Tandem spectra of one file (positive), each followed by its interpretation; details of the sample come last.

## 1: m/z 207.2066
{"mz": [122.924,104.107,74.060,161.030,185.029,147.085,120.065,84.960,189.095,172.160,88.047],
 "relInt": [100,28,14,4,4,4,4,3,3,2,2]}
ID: Small ions: 104.107 C5H14NO+. Commonly read as 104.107 (choline), though other structures fit. It comes off at 1.0 min.

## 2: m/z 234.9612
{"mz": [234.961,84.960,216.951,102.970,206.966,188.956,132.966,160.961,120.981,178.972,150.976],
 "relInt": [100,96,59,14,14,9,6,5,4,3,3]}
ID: Likely inorganic or metal-containing ion. Confidence 0.80. It comes off at 1.0 min.

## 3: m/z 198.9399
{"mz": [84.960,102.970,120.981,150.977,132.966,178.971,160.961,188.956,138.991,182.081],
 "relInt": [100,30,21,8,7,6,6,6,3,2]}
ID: Likely inorganic or metal-containing ion. Confidence 0.80. It comes off at 1.0 min.

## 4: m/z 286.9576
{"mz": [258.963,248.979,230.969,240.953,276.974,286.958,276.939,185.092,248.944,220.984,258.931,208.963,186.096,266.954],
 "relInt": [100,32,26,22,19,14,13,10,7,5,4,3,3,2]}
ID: Likely inorganic or metal-containing ion. Confidence 0.80. It comes off at 1.0 min.

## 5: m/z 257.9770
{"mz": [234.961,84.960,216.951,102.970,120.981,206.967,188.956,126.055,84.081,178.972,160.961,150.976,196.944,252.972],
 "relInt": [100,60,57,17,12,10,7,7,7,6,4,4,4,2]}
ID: Likely inorganic or metal-containing ion. Confidence 0.80. It comes off at 1.0 min.

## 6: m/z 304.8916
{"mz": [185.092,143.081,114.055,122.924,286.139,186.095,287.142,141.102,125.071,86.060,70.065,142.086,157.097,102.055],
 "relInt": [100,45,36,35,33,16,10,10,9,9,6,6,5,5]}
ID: Likely inorganic or metal-containing ion. A better scan would help confirm this. Confidence 0.78. It comes off at 1.0 min.

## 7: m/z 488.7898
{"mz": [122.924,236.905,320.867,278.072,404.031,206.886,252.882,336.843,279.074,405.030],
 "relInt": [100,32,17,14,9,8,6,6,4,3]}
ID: Likely inorganic or metal-containing ion. Confidence 0.80. It comes off at 1.0 min.

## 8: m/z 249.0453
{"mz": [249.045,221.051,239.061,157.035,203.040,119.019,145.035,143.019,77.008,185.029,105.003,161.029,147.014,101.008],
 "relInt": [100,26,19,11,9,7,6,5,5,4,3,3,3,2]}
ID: Neutral losses: CO to 221.051, CH2O2 to 203.040, CH2O2 + H2O to 185.029. It comes off at 1.1 min.

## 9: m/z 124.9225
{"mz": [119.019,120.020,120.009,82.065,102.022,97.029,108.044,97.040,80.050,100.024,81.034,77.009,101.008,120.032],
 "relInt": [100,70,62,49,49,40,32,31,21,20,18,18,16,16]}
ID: Unknown. It comes off at 1.1 min.

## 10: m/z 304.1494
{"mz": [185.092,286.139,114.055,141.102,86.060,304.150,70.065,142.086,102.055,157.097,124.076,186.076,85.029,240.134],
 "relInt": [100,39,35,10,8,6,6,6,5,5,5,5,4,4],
 "assignment": ["C8H13N2O3+","C12H20N3O5+ (loss of H2O)","C5H8NO2+","C7H13N2O+","C4H8NO+","precursor","C4H8N+","C7H12NO2+","C4H8NO2+","C7H13N2O2+","C7H10NO+","C8H12NO4+","C4H5O2+","C11H18N3O3+ (loss of CH2O2 + H2O)"]}
ID: [M+H]+ of C12H21N3O6, probably Nicotianamine, NC(CCNC(CCN1CCC1C(=O)O)C(=O)O)C(=O)O. Confidence 0.75. It comes off at 1.1 min.
Possible structures for C12H21N3O6 [M+H]+ (probability): Nicotianamine, NC(CCNC(CCN1CCC1C(=O)O)C(=O)O)C(=O)O (0.75) | not listed (0.25)

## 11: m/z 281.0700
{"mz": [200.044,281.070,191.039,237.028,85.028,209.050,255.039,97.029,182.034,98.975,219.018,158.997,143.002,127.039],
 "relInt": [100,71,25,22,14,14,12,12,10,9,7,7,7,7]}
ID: Probably not a sample metabolite as such: calcium adduct ion, CaC9H20NO4Cl+. Confidence 0.52. It comes off at 1.1 min.

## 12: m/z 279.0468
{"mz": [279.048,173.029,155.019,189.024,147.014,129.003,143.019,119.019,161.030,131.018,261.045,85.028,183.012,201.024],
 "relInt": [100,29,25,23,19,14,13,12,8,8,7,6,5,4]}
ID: Best ion formula, uncertain: C11H12NaO7+. This ion alone may not settle the call. It comes off at 1.1 min.

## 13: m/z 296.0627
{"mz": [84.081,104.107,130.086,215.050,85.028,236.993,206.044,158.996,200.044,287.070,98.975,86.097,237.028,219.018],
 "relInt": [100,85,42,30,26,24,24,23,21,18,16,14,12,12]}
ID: Small ions: 130.086 C6H12NO2+, 104.107 C5H14NO+, 86.097 C5H12N+, 85.028 C4H5O2+, 84.081 C5H10N+. Commonly read as 104.107 (choline), 84.081 (lysine or pipecolate immonium), though other structures fit. It comes off at 1.1 min.

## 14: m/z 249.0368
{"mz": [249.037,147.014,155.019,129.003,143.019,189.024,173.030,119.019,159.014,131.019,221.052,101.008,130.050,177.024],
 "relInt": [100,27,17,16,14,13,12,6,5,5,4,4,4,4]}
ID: Best ion formula, uncertain: C10H10NaO6+. This ion alone may not settle the call. It comes off at 1.1 min.

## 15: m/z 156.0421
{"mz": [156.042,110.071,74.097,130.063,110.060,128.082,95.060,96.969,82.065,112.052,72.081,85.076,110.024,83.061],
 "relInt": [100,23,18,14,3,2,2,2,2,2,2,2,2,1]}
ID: Small ions: 110.024 C5H4NO2+, 72.081 C4H10N+. It comes off at 1.1 min.

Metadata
Source: Solanum lycopersicum
Acquired on: Q Exactive
Sample metadata: extract: methanol-water (1:1); method: Scherzo column, positive ESI, Q Exactive; material: Seedling; time: 2 days post planting
Project: Tomato Endophyte Positive Mode
